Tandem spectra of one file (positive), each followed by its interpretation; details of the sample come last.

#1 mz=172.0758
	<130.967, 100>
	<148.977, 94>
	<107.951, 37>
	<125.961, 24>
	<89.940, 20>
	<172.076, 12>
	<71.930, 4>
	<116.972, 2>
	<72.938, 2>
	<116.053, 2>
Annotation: Ion formula C11H10NO+; adduct and structure open. May be an in-source fragment. Some main peaks are unassigned, so the spectrum may be mixed. Retention 7.0 min.

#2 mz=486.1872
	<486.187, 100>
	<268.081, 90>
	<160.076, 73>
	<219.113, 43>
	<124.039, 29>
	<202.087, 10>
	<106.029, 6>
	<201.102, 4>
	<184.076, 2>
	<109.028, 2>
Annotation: Small ions: 124.039 C6H6NO2+. Candidate ion formulas, none certain: C24H28N3O8+ (score 0.17, explains 94%). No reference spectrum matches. Retention 7.0 min.

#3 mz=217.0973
	<172.076, 100> "C11H10NO+ (CH3NO lost)"
	<217.097, 90> "precursor"
	<200.107, 33>
	<189.102, 30> "C11H13N2O+ (CO lost)"
	<175.087, 29> "C10H11N2O+ (C2H2O lost)"
	<157.076, 25> "C10H9N2+ (C2H4O2 lost)"
	<162.092, 15> "C10H12NO+ (C2HNO lost)"
	<160.076, 9> "C10H10NO+ (C2H3NO lost)"
	<188.071, 4>
	<174.091, 4>
Annotation: Likely formula C12H12N2O2 ([M+H]+, ion C12H13N2O2+). Confidence 0.71. Retention 7.0 min.

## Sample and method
Organism or sample type: Caenorhabditis elegans
MS platform: Q Exactive HF
Genotype: wild type
Material: worm body (endo-metabolome)
Strain: N2 (wild type)
Method: positive mode, MS2 top10
Project: Serotonin biosynthesis and metabolism in C. elegans
Repository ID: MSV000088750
